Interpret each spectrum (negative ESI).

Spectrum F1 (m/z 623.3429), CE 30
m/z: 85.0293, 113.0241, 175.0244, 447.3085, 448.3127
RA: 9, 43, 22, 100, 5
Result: Ion formula probably C33H51O11-. RT = 308 s

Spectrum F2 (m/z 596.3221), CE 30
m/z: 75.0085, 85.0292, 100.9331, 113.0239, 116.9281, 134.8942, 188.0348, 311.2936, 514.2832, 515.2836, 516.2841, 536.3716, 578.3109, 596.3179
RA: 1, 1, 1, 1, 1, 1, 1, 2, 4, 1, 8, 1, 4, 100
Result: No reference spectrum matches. No confident formula. Losses from the precursor: H2O to 578.3109. RT = 312 s

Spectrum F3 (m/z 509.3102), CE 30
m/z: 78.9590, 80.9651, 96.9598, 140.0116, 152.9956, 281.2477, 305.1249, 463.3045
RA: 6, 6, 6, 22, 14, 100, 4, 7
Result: Ion formula probably C28H45O8-. This ion alone may not settle the call. (p = 0.90). RT = 310 s.
Annotated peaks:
  m/z 140.0116 C6H4O4-•
  m/z 281.2477 C18H33O2-
  m/z 463.3045 C27H43O6- (CH2O2 lost)

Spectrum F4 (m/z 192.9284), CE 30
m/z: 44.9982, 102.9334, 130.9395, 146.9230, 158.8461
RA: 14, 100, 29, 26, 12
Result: Reads as inorganic or metal-containing ion. (p = 0.80). RT = 317 s

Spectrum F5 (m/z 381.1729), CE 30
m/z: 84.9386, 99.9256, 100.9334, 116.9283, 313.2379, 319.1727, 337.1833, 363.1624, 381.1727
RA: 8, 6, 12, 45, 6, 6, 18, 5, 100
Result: Reads as chromium adduct ion (CrC18H33O5-). (p = 0.50). RT = 315 s

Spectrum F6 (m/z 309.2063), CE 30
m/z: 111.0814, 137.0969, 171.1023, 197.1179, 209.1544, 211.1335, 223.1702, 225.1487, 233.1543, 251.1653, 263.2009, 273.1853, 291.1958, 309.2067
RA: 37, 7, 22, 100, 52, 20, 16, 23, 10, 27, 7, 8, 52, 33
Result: Ion formula C18H29O4-; adduct and structure open. This scan alone may not settle the call. (p = 0.98). RT = 308 s.
Annotated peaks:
  m/z 111.0814 C7H11O-
  m/z 137.0969 C9H13O-
  m/z 171.1023 C9H15O3-
  m/z 197.1179 C11H17O3-
  m/z 209.1544 C13H21O2-
  m/z 211.1335 C12H19O3- (C6H10O lost)
  m/z 223.1702 C14H23O2- (C4H6O2 lost)
  m/z 225.1487 C13H21O3- (C5H8O lost)
  m/z 233.1543 C15H21O2- (C3H8O2 lost)
  m/z 251.1653 C15H23O3- (C3H6O lost)
  m/z 263.2009 C17H27O2- (CH2O2 lost)
  m/z 273.1853 C18H25O2- (2 H2O lost)
  m/z 291.1958 C18H27O3- (H2O lost)
  m/z 309.2067 C18H29O4- precursor

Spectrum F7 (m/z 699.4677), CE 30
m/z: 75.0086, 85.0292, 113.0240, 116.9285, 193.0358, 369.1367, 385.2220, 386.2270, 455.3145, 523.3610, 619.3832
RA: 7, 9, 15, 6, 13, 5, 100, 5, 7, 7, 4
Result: Ion formula probably C38H67O11-. (p = 0.61). RT = 307 s.
Annotated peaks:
  m/z 75.0086 C2H3O3-
  m/z 85.0292 C4H5O2-
  m/z 113.0240 C5H5O3-
  m/z 193.0358 C6H9O7-
  m/z 385.2220 C20H33O7-
  m/z 619.3832 C35H55O9- (C3H12O2 lost)

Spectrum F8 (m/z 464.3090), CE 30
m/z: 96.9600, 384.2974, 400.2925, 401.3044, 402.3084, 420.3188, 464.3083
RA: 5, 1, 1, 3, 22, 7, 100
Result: Ion formula C27H43O6-; adduct and structure open. The selected precursor is its M+1 isotope peak. RT = 309 s

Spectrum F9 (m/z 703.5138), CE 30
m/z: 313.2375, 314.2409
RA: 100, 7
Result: Ion formula probably C42H71O8-. (p = 0.81). RT = 305 s.
Annotated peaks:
  m/z 313.2375 C18H33O4-

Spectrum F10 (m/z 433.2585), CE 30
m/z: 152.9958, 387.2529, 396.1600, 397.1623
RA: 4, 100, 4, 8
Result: Ion formula probably C25H37O6-. This ion alone may not settle the call. (p = 0.87). RT = 305 s.
Annotated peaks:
  m/z 387.2529 C24H35O4- (CH2O2 lost)

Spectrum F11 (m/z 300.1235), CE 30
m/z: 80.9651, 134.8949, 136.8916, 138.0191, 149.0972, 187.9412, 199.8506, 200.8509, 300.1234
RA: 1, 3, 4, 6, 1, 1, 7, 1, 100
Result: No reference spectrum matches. No confident formula. RT = 319 s

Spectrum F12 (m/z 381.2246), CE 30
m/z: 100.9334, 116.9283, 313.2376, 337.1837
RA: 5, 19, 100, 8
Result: Ion formula probably C19H34NaO6-. This ion alone may not settle the call. (p = 0.52). RT = 306 s.
Annotated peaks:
  m/z 313.2376 C18H33O4- (CHNaO2 lost)

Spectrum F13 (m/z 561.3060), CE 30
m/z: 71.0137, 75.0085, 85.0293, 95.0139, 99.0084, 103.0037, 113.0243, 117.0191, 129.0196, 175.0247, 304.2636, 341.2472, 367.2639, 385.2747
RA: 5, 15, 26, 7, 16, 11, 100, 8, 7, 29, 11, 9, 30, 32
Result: Ion formula probably C31H45O9-. (p = 0.81). RT = 318 s.
Annotated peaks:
  m/z 71.0137 C3H3O2-
  m/z 75.0085 C2H3O3-
  m/z 85.0293 C4H5O2-
  m/z 95.0139 C5H3O2-
  m/z 99.0084 C4H3O3-
  m/z 103.0037 C3H3O4-
  m/z 113.0243 C5H5O3-
  m/z 117.0191 C4H5O4-
  m/z 129.0196 C5H5O4-
  m/z 175.0247 C6H7O6-
  m/z 341.2472 C23H33O2-
  m/z 367.2639 C25H35O2-
  m/z 385.2747 C25H37O3-

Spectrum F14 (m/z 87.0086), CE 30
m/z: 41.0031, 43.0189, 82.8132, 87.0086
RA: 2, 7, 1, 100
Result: Ion formula C3H3O3-; adduct and structure open. May be an in-source fragment. (p = 1.00). RT = 311 s.
Annotated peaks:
  m/z 41.0031 C2HO- (CH2O2 lost)
  m/z 43.0189 C2H3O- (CO2 lost)
  m/z 87.0086 C3H3O3- precursor

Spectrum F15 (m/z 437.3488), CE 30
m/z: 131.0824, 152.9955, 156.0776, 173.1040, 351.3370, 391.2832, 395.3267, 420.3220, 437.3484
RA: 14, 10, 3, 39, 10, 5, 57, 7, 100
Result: Probably FA 18:1 amide of arginine, C24H46N4O3, as [M-H]-. (p = 0.73). RT = 315 s.
Annotated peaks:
  m/z 131.0824 C5H11N2O2-
  m/z 156.0776 C6H10N3O2-
  m/z 173.1040 C6H13N4O2-
  m/z 351.3370 C22H43N2O- (C2H2N2O2 lost)
  m/z 395.3267 C23H43N2O3- (CH2N2 lost)
  m/z 420.3220 C24H42N3O3- (NH3 lost)
  m/z 437.3484 C24H45N4O3- precursor

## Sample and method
Organism: Mus musculus
Mass spectrometer: Thermo Orbitrap Exploris 120
Study design: Young mice were gavaged with sodium fluoride at low or high dose or with saline for 8 weeks to test how fluoride affects the intestinal barrier and gut microbiota. Ileal contents were profiled by untargeted metabolomics to link metabolite changes to barrier and cytoskeleton effects.
Sample: material: ileal contents; time: 8 weeks; treatment: sodium fluoride (gavage); dose: 24 mg/kg; extract: 80% methanol-water; strain: C57BL/6J
Dataset: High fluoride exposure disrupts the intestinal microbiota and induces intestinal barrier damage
